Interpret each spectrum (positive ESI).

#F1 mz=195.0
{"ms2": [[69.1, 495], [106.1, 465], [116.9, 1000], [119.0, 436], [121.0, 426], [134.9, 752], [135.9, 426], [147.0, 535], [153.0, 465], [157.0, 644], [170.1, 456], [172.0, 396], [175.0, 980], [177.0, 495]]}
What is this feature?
Reads as inorganic or metal-containing ion. tR 1.1 min.

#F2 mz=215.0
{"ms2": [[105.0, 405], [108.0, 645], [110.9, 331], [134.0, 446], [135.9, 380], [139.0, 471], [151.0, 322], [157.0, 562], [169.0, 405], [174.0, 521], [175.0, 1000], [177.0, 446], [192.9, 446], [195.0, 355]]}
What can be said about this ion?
Reads as inorganic or metal-containing ion. tR 1.4 min.

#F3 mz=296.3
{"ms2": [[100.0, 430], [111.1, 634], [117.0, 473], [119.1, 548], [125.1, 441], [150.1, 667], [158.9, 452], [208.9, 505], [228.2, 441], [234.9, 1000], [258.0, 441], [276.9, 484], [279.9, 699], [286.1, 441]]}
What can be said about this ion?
Ion formula probably C18H34NO2+. tR 5.1 min.

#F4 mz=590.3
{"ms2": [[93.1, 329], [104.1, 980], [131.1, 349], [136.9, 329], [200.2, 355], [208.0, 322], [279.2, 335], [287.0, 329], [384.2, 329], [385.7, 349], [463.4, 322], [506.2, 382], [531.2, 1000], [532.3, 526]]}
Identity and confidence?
A weak lead: LPC 22:6, C30H50NO7P, [M+Na]+. tR 6.0 min.

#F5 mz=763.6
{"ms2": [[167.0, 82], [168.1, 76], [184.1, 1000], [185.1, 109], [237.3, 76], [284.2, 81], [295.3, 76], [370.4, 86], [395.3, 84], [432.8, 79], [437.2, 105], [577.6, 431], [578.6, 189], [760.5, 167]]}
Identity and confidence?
Ion formula probably C44H80N2O6P+. tR 7.4 min.

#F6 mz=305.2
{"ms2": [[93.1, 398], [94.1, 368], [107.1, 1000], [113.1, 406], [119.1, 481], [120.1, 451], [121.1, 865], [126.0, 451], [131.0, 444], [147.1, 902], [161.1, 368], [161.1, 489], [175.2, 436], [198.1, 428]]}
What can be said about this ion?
Ion formula probably C20H33O2+. tR 7.6 min.

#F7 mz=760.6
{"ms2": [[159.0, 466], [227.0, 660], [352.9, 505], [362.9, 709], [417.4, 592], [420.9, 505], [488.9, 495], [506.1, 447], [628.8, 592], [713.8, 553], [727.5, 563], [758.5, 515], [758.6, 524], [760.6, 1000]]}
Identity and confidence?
Ion formula probably C42H83NO8P+. tR 12.9 min.

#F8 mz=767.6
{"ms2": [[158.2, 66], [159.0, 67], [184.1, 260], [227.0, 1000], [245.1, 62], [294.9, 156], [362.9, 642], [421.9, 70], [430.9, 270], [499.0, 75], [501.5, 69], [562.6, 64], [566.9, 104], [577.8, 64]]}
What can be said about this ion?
Ion formula probably C44H81NO7P+. What was isolated is the M+1 isotope of that ion. tR 13.0 min.

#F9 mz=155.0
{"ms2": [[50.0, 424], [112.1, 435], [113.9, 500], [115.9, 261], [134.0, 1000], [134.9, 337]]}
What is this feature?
Reads as inorganic or metal-containing ion. tR 13.5 min.

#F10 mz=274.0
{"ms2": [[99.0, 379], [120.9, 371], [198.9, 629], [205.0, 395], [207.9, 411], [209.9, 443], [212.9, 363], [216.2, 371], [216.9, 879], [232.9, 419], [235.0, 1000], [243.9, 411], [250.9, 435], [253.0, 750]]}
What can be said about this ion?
Reads as inorganic or metal-containing ion. tR 13.7 min.

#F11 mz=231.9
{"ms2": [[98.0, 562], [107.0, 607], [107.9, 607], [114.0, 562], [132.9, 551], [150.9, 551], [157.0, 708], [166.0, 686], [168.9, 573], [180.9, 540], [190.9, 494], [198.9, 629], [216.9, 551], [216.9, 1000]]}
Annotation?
Reads as inorganic or metal-containing ion. tR 13.9 min.

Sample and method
Study organism: Bryozoan and Tunicates
Instrument: maXis
Study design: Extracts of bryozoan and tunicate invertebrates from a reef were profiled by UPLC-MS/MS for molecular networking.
Preparation in this study: Invertebrate extracts analysed by UPLC-MS/MS on a maXis instrument.
Sample: method: UPLC-MS/MS, maXis; material: invertebrate extract (bryozoan or tunicate)
Project: Moorea Reef Invertebrate Interactions UPLC MS/MS
MassIVE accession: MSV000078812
